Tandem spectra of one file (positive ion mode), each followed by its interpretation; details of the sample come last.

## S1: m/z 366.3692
strong (>30%): 366.372 [C24H48NO+ (precursor)]
medium (5-30%): 97.102 [C7H13+] 111.117 [C8H15+] 135.117 [C10H15+] 331.334 [C24H43+ (loss of H2O + NH3)] 349.343 [C24H45O+ (loss of NH3)]
weak (<5%): 83.087 [C6H11+] 109.102 [C8H13+] 114.091 [C6H12NO+] 121.103 [C9H13+] 139.112 [C9H15O+] 149.131 [C11H17+] 163.146 [C12H19+] 198.183 [C12H24NO+] 254.244 296.290 332.336 350.347
Call: A weak lead: FA 24:1 amide, C24H47NO, [M+H]+. Elutes at 14.1 min.

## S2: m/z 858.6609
strong (>30%): 678.602 [C42H80NO5+] 679.607 [C46H79O3+]
medium (5-30%): 660.591 [C42H78NO4+] 661.597 680.611 840.659 [C48H90NO10+ (loss of H2O)] 841.657
weak (<5%): 378.190 [C20H28NO6+] 696.616 [C42H82NO6+]
Call: Likely the lipid HexCer 42:2;O5 (C48H91NO11, [M+H]+). Elutes at 14.1 min.

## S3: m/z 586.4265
strong (>30%): 211.059 [C10H11O5+] 267.121 [C14H19O5+]
medium (5-30%): 165.054 [C9H9O3+] 193.050 [C10H9O4+] 212.062 213.075 [C10H13O5+] 285.133 [C14H21O6+] 397.261 [C22H37O6+]
weak (<5%): 327.143
Call: Ion formula probably C32H60NO8+. Elutes at 14.1 min.

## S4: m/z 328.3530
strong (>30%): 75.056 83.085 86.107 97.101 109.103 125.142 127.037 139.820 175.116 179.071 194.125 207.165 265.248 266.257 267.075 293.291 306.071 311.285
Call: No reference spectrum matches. No confident formula. Fragments with one fitting formula: 97.101 C7H13+, 83.085 C6H11+, 75.056 C2H7N2O+. Elutes at 14.2 min.

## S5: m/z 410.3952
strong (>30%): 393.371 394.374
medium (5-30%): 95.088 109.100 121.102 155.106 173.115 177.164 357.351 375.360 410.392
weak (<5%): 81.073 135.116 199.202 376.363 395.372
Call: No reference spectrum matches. No confident formula. Neutral losses: NH3 to 393.371, H2O + NH3 to 375.360. Fragments with one fitting formula: 121.102 C9H13+. Elutes at 14.6 min.

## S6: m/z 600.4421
strong (>30%): 225.075 [C11H13O5+] 264.122 [C14H18NO4+] 281.136 [C15H21O5+] 337.198
medium (5-30%): 179.070 [C10H11O3+] 207.064 [C11H11O4+] 226.078 243.085 [C11H15O6+] 265.124 [C18H17O2+] 282.133 [C14H20NO5+] 283.134 299.147 [C15H23O6+] 338.198 339.198 [C15H31O8+] 355.208 [C19H31O6+] 411.272 [C23H39O6+] 467.334 [C27H47O6+] 523.397 [C31H55O6+ (loss of C2H7NO2)]
Call: Ion formula probably C33H62NO8+. Elutes at 14.6 min.

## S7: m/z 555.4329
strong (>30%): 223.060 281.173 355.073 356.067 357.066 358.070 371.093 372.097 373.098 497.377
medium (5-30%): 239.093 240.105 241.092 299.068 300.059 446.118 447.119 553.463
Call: Ion formula probably C31H59N2O6+. Another ion of the same compound would help confirm this. Some main peaks are unassigned, so the spectrum may be mixed. Elutes at 14.7 min.

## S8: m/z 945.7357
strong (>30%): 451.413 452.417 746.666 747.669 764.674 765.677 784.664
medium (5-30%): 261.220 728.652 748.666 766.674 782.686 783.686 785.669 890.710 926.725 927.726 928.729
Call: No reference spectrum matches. No confident formula. Neutral losses: H2O to 927.726, C6H10O5 to 783.686, C6H12O6 to 765.677. Elutes at 14.9 min.

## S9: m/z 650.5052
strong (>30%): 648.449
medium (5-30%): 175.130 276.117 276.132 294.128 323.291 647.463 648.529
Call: Ion formula probably C38H68NO7+. This scan alone may not settle the call. Some main peaks are unassigned, so the spectrum may be mixed. Elutes at 15.0 min.

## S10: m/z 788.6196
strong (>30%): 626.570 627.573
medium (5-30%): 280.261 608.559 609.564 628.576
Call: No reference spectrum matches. No confident formula. Neutral losses: C6H10O5 to 626.570, C6H12O6 to 608.559. Elutes at 15.4 min.

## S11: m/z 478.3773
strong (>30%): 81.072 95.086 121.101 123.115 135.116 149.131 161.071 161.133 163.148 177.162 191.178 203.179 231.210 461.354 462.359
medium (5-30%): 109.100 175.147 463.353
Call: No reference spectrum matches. Formula candidates: C31H48N3O+ (87% of fragment height); C29H49N3NaO+ (94% of fragment height). Assuming C31H48N3O+: main product ions: 461.354 C31H45N2O+, 231.210 C17H27+, 203.179 C15H23+, 191.178 C14H23+, 177.162 C13H21+, 175.147 C13H19+, 163.148 C12H19+, 161.133 C12H17+, 161.071 C9H9N2O+, 149.131 C11H17+, 135.116 C10H15+, 123.115 C9H15+, 121.101 C9H13+, 109.100 C8H13+, 95.086 C7H11+. Elutes at 15.5 min.

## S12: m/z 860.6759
strong (>30%): 680.618 [C42H82NO5+] 681.621
medium (5-30%): 662.608 [C42H80NO4+] 663.612 682.624 842.666 [C48H92NO10+ (loss of H2O)] 843.669
Call: A weak lead: HexCer 42:1;O5, C48H93NO11, [M+H]+. Elutes at 15.5 min.

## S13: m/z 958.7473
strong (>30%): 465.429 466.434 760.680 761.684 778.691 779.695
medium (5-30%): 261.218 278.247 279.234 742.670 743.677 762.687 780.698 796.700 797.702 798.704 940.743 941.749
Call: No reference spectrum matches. No confident formula. Neutral losses: H2O to 940.743, C6H10O5 to 796.700. Elutes at 15.6 min.

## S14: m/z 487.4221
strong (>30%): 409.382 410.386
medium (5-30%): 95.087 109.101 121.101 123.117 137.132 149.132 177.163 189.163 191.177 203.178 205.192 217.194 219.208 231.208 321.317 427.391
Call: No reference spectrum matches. Formula candidates: C31H55N2O2+ (95% of fragment height). Fragments with one fitting formula: 109.101 C8H13+. Elutes at 15.6 min.

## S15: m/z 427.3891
strong (>30%): 409.382 [C30H49+ (loss of H2O)] 410.385 427.392 [C30H51O+ (precursor)]
medium (5-30%): 95.085 [C7H11+] 109.101 [C8H13+] 123.117 [C9H15+] 135.118 [C10H15+] 137.132 [C10H17+] 147.116 [C11H15+] 149.132 [C11H17+] 155.071 163.147 [C12H19+] 179.144 [C12H19O+] 189.162 [C14H21+] 191.179 [C14H23+] 203.177 [C15H23+] 217.197 [C16H25+] 229.195 [C17H25+]
Call: C30H51O+; most likely C30H50O as [M+H]+. No structure assigned. Elutes at 15.7 min.

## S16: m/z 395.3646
strong (>30%): 149.130 [C11H17+] 191.177 [C14H23+] 395.368 [C29H47+ (precursor)]
medium (5-30%): 107.086 [C8H11+] 109.100 [C8H13+] 121.102 [C9H13+] 123.116 [C9H15+] 135.117 [C10H15+] 163.146 175.151 177.163 [C13H21+] 189.164 [C14H21+] 203.177 [C15H23+] 205.191 217.192 [C16H25+] 231.210 [C17H27+] 299.277 313.287 [C23H37+ (loss of C6H10)]
Call: Ion formula probably C29H47+. Possibly formed in the source. Elutes at 15.9 min.

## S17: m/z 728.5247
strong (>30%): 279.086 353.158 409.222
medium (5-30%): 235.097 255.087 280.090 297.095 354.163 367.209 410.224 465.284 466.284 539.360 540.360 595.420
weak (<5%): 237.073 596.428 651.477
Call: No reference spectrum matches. Formula candidates: C40H75NO8P+ (100% of fragment height). Elutes at 15.9 min.

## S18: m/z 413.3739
strong (>30%): 149.133 [C11H17+] 413.377 [C29H49O+ (precursor)]
medium (5-30%): 95.086 [C7H11+] 109.103 [C8H13+] 121.102 [C9H13+] 123.118 [C9H15+] 135.119 161.131 [C12H17+] 163.148 [C12H19+] 177.163 [C13H21+] 189.161 191.177 [C14H23+] 203.181 [C15H23+] 205.194 [C15H25+] 206.200 219.210 [C16H27+] 395.363 [C29H47+ (loss of H2O)] 396.377
Call: C29H49O+; most likely C29H48O as [M+H]+. No structure assigned. Elutes at 15.9 min.

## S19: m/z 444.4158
strong (>30%): 409.382 [C30H49+ (loss of H2O + NH3)] 410.385 427.393 [C30H51O+ (loss of NH3)]
medium (5-30%): 95.086 [C7H11+] 109.102 [C8H13+] 121.102 [C9H13+] 123.117 [C9H15+] 135.117 [C10H15+] 137.132 [C10H17+] 149.130 163.148 [C12H19+] 177.162 [C13H21+] 189.163 [C14H21+] 191.178 [C14H23+] 229.194 [C17H25+] 231.209 [C17H27+] 428.396
weak (<5%): 259.241 [C19H31+]
Call: C30H54NO+; most likely C30H50O as [M+NH4]+. No structure assigned. Elutes at 15.9 min.

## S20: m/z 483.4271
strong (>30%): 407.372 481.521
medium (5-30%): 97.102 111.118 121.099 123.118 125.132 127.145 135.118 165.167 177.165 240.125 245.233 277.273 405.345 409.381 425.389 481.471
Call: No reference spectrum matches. No confident formula. Fragments with one fitting formula: 135.118 C10H15+, 125.132 C9H17+, 123.118 C9H15+, 111.118 C8H15+, 97.102 C7H13+. Elutes at 16.0 min.

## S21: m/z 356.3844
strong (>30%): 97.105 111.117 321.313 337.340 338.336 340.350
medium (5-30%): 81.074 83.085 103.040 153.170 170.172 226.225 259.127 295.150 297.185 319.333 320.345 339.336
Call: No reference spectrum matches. No confident formula. Fragments with one fitting formula: 111.117 C8H15+, 83.085 C6H11+. Elutes at 16.0 min.

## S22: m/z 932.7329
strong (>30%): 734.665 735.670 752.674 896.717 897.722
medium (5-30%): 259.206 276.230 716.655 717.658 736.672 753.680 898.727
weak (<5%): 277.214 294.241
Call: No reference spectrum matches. No confident formula. Neutral losses: 2 H2O to 896.717, C6H12O6 to 752.674. Elutes at 16.1 min.

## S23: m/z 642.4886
strong (>30%): 211.059 [C10H11O5+] 229.069 [C10H13O6+] 341.194 [C18H29O6+] 453.318 [C26H45O6+]
medium (5-30%): 193.049 [C10H9O4+] 212.062 213.075 [C10H13O5+] 253.069 [C12H13O6+] 309.131 [C16H21O6+] 323.185 [C18H27O5+] 325.200 [C18H29O5+] 383.202 454.321
weak (<5%): 235.060 [C12H11O5+] 342.196
Call: C36H68NO8+; most likely C36H64O8 as [M+NH4]+. No structure assigned. Elutes at 16.1 min.

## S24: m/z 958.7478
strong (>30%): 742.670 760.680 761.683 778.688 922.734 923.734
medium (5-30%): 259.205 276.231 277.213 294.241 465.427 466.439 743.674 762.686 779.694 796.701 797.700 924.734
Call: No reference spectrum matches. No confident formula. Neutral losses: C6H10O5 to 796.701, C6H12O6 to 778.688. Elutes at 16.2 min.

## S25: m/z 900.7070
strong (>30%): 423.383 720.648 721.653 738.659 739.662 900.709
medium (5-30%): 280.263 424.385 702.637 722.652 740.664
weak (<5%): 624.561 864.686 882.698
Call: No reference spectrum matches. No confident formula. Neutral losses: C6H10O5 to 738.659, C6H12O6 to 720.648. Elutes at 16.2 min.

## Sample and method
Source given for the study: eudicotyledons
Mass spectrometer: Maxis II q-TOF
Preparation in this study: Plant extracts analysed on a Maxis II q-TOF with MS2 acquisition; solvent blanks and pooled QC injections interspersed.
Material: stem
Data set: Various plant parts
